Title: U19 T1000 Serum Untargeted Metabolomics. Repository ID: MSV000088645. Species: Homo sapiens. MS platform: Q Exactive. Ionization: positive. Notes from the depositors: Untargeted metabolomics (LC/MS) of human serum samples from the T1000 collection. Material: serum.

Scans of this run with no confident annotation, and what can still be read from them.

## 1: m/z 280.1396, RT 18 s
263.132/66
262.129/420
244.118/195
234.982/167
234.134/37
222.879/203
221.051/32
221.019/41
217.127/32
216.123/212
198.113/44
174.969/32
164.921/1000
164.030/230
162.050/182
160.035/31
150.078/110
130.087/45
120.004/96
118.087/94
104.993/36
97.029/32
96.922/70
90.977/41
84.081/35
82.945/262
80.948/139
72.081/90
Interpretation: Likely formula C11H21NO7 ([M+H]+, ion C11H22NO7+). Much of the strong signal is not assigned to this ion.

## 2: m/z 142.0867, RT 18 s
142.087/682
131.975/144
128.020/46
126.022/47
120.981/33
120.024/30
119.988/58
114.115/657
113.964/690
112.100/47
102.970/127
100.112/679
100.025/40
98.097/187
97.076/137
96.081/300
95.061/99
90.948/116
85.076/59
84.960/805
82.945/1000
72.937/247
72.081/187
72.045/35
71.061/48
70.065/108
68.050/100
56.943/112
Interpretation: Likely formula C7H11NO2 ([M+H]+, ion C7H12NO2+). Much of the strong signal is not assigned to this ion.

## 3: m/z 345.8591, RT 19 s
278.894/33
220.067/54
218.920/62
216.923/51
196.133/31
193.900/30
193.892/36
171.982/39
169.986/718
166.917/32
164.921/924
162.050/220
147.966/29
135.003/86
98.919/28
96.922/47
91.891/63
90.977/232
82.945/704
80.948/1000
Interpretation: Likely inorganic or metal-containing ion.

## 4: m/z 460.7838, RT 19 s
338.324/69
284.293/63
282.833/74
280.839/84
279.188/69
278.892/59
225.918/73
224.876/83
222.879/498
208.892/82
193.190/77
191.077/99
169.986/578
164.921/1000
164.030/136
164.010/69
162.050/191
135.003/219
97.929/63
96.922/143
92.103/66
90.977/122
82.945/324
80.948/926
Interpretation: Likely inorganic or metal-containing ion.

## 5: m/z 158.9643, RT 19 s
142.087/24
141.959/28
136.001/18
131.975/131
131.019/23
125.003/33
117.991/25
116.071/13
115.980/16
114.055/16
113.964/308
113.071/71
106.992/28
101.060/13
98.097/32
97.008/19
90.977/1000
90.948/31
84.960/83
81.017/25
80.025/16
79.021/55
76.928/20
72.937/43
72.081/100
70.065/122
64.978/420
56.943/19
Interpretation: Likely inorganic or metal-containing ion. A better scan would help confirm this.

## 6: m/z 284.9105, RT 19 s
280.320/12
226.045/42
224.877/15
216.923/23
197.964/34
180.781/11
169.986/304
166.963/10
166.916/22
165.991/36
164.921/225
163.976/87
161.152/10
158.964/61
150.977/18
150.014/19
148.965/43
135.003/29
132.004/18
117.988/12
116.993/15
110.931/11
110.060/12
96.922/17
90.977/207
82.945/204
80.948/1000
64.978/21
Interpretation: Likely inorganic or metal-containing ion.

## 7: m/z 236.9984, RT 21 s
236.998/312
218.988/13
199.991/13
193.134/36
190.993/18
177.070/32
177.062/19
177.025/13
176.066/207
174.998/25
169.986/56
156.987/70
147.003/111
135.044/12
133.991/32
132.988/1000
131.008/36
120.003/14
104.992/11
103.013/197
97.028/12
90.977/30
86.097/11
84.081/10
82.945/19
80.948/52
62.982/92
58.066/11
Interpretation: Tentative composition C9H10KO3S+. Another ion of the same compound would help confirm this. Much of the strong signal is not assigned to this ion.

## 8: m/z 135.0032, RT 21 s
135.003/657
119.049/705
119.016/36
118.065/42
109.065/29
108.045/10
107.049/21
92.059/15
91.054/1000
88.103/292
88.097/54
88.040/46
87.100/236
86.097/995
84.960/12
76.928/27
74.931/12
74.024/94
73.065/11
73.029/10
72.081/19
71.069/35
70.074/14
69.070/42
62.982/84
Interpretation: Formula: undetermined. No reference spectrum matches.
